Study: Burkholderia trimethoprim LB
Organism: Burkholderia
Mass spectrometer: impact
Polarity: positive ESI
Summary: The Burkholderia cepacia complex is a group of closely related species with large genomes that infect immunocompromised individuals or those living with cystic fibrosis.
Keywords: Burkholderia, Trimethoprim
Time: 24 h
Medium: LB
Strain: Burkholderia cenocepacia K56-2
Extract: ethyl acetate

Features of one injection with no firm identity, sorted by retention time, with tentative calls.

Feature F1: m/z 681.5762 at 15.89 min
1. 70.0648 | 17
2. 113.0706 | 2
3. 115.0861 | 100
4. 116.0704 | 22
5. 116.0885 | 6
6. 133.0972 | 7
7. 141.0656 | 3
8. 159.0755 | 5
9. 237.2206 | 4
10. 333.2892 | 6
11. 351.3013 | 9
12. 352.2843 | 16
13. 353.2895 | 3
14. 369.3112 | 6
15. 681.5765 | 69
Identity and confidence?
Tentatively CCCCCCCCCCCCCC(CC(=O)NC(CCCN)C(=O)O)OC(=O)CC(O)CCCCCCCC1CC1CCCCCC or a related isomer (C40H76N2O6, [M+H]+). Class: Carboxylic acids and derivatives.
Peaks: 70.0648 C4H8N+; 115.0861 C5H11N2O+; 116.0704 C5H10NO2+; 133.0972 C5H13N2O2+; 159.0755 C6H11N2O3+; 333.2892 C21H37N2O+; 352.2843 C21H38NO3+; 369.3112 C21H41N2O3+; 681.5765 precursor
Possible structures for C40H76N2O6 [M+H]+ (probability): 30% CCCCCCCCCCCCCC(CC(=O)NC(CCCN)C(=O)O)OC(=O)C(O)CCCCCCCCC1CC1CCCCCC; 30% CCCCCCCCCCCCCC(CC(=O)NC(CCCN)C(=O)O)OC(=O)CC(O)CCCCCCCC1CC1CCCCCC; 40% none of these

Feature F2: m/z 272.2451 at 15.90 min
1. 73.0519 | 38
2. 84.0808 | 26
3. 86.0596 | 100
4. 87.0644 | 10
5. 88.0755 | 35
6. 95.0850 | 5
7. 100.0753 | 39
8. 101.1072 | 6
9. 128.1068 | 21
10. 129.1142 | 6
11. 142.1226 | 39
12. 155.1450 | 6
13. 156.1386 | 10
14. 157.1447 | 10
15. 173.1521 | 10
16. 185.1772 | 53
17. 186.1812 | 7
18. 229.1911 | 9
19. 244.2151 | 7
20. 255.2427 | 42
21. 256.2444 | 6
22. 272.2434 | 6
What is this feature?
Low-mass fragments fit 101.1072 C5H13N2+. Formula: undetermined. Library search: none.

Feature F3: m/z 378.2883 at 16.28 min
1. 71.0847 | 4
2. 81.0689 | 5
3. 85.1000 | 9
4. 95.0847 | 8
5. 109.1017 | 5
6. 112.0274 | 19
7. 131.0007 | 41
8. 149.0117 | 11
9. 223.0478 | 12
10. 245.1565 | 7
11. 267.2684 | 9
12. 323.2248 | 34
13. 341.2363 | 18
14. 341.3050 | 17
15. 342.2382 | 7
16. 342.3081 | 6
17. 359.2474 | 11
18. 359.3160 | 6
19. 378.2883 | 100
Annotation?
Low-mass fragments fit 109.1017 C8H13+, 95.0847 C7H11+, 85.1000 C6H13+, 81.0689 C6H9+, 71.0847 C5H11+. Formula: undetermined. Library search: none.

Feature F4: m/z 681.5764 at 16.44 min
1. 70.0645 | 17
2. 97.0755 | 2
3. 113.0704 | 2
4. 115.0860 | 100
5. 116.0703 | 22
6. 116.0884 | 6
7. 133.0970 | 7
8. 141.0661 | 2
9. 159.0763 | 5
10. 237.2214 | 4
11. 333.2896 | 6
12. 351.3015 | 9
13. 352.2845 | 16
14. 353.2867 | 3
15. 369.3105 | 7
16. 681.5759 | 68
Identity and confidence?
Tentatively CCCCCCCCCCCCCC(CC(=O)NC(CCCN)C(=O)O)OC(=O)CC(O)CCCCCCCC1CC1CCCCCC or a related isomer (C40H76N2O6, [M+H]+). Class: Carboxylic acids and derivatives.
Peaks: 70.0645 C4H8N+; 115.0860 C5H11N2O+; 116.0703 C5H10NO2+; 133.0970 C5H13N2O2+; 159.0763 C6H11N2O3+; 237.2214 C16H29O+; 333.2896 C21H37N2O+; 352.2845 C21H38NO3+; 369.3105 C21H41N2O3+; 681.5759 precursor
Possible structures for C40H76N2O6 [M+H]+ (probability): 30% CCCCCCCCCCCCCC(CC(=O)NC(CCCN)C(=O)O)OC(=O)C(O)CCCCCCCCC1CC1CCCCCC; 30% CCCCCCCCCCCCCC(CC(=O)NC(CCCN)C(=O)O)OC(=O)CC(O)CCCCCCCC1CC1CCCCCC; 40% none of these

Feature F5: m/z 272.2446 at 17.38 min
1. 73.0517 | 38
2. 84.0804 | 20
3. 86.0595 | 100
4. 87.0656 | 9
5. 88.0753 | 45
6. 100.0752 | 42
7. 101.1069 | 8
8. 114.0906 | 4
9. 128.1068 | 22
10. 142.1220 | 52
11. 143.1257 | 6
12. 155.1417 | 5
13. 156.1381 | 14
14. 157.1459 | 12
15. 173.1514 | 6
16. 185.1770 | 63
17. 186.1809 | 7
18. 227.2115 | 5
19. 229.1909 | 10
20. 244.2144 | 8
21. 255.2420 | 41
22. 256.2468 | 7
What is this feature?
Low-mass fragments fit 101.1069 C5H13N2+. Formula: undetermined. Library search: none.

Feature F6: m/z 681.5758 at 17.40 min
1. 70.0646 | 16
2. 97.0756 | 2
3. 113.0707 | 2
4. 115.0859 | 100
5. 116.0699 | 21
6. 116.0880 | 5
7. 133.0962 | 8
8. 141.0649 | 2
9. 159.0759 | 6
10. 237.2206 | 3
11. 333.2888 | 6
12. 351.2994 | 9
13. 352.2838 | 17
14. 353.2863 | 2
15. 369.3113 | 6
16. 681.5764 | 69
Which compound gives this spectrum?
Tentatively CCCCCCCCCCCCCC(CC(=O)NC(CCCN)C(=O)O)OC(=O)CC(O)CCCCCCCC1CC1CCCCCC or a related isomer (C40H76N2O6, [M+H]+). Class: Carboxylic acids and derivatives.
Peaks: 70.0646 C4H8N+; 115.0859 C5H11N2O+; 116.0699 C5H10NO2+; 133.0962 C5H13N2O2+; 159.0759 C6H11N2O3+; 333.2888 C21H37N2O+; 351.2994 C21H39N2O2+; 352.2838 C21H38NO3+; 369.3113 C21H41N2O3+; 681.5764 precursor
Possible structures for C40H76N2O6 [M+H]+ (probability): 30% CCCCCCCCCCCCCC(CC(=O)NC(CCCN)C(=O)O)OC(=O)C(O)CCCCCCCCC1CC1CCCCCC; 30% CCCCCCCCCCCCCC(CC(=O)NC(CCCN)C(=O)O)OC(=O)CC(O)CCCCCCCC1CC1CCCCCC; 40% none of these

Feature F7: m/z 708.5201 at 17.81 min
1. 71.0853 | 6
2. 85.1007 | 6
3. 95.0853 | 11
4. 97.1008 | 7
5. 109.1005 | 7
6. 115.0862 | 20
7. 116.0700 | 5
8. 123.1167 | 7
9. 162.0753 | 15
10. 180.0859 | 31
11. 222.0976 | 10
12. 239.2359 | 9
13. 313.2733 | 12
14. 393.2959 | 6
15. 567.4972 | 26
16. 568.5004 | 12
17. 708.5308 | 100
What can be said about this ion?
Tentatively the lipid PE 32:0;O (C37H74NO9P, [M+H]+). A better scan would help confirm this.
Peaks: 71.0853 C5H11+; 85.1007 C6H13+; 95.0853 C7H11+; 97.1008 C7H13+; 109.1005 C8H13+; 116.0700 C5H10NO2+; 123.1167 C9H15+; 162.0753 C6H12NO4+; 180.0859 C6H14NO5+; 222.0976 C8H16NO6+; 239.2359 C16H31O+; 313.2733 C19H37O3+; 567.4972 C35H67O5+

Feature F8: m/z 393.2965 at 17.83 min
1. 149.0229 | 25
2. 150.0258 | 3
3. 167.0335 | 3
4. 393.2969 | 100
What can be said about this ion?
Ion C22H42NaO4+, likely [M+Na]+ of C22H42O4; structure open.

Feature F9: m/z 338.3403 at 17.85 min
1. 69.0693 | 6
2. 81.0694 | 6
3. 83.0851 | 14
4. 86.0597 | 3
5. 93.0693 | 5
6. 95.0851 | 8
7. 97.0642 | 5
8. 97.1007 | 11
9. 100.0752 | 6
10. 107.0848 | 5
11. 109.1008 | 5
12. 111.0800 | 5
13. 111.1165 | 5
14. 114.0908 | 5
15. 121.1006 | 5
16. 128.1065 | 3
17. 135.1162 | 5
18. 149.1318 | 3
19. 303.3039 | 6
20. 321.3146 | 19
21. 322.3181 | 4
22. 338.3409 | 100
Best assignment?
Ion C22H44NO+, likely [M+H]+ of C22H43NO; structure open. Class: Fatty Acyls.
Peaks: 69.0693 C5H9+; 81.0694 C6H9+; 83.0851 C6H11+; 86.0597 C4H8NO+; 93.0693 C7H9+; 95.0851 C7H11+; 97.0642 C6H9O+; 97.1007 C7H13+; 100.0752 C5H10NO+; 107.0848 C8H11+; 109.1008 C8H13+; 111.0800 C7H11O+; 111.1165 C8H15+; 114.0908 C6H12NO+; 121.1006 C9H13+; 128.1065 C7H14NO+; 135.1162 C10H15+; 149.1318 C11H17+; 303.3039 C22H39+ loss of H2O + NH3; 321.3146 C22H41O+ loss of NH3; 338.3409 precursor

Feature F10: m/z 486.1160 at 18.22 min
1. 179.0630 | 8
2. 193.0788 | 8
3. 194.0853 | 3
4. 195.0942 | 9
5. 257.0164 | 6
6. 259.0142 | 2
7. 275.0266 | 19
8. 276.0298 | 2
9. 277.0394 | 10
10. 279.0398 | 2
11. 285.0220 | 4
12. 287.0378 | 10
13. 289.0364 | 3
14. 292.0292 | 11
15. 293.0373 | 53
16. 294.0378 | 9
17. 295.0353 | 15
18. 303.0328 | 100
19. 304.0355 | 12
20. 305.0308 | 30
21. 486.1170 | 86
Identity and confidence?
Ranked ion formulas (unconfirmed): C19H24N3O10S+ (score 0.13, explains 97%). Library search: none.

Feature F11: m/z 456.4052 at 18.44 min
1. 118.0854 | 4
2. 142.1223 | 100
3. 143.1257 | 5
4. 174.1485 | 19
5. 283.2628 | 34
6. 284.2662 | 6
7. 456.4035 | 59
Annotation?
Ion formula probably C27H54NO4+.
Peaks: 118.0854 C5H12NO2+; 142.1223 C8H16NO+; 174.1485 C9H20NO2+; 283.2628 C18H35O2+; 456.4035 precursor

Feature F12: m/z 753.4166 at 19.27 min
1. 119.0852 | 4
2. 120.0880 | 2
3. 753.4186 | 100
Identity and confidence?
Reads as siloxane background ion. A better scan would help confirm this.

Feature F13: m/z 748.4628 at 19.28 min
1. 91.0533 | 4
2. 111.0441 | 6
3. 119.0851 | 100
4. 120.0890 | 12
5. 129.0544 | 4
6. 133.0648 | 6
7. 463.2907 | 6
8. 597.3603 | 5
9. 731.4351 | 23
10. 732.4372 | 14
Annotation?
Precursor loses NH3 to 731.4351. Low-mass fragments fit 119.0851 C9H11+, 111.0441 C6H7O2+. Formula: undetermined. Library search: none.

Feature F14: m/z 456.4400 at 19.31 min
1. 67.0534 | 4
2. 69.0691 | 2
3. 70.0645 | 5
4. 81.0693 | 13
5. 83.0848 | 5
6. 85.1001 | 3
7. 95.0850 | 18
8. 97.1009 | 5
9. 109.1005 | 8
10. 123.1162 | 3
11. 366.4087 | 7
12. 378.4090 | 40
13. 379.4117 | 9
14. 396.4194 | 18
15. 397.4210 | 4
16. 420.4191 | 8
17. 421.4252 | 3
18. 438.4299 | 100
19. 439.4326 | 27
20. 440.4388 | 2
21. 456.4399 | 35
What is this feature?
Likely the lipid Cer 28:0;O2 (C28H57NO3, [M+H]+).
Peaks: 70.0645 C4H8N+; 81.0693 C6H9+; 83.0848 C6H11+; 95.0850 C7H11+; 97.1009 C7H13+; 109.1005 C8H13+; 366.4087 C25H52N+ loss of C3H6O3; 378.4090 C26H52N+ loss of C2H6O3; 396.4194 C26H54NO+ loss of C2H4O2; 420.4191 C28H54NO+ loss of 2 H2O; 438.4299 C28H56NO2+ loss of H2O; 456.4399 precursor

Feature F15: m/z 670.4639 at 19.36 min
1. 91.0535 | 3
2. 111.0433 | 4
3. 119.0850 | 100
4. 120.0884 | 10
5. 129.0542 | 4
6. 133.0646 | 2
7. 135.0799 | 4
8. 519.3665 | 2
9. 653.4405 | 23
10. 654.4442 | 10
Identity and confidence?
Ion formula probably C40H64NO7+.
Peaks: 119.0850 C9H11+; 653.4405 C40H61O7+ loss of NH3
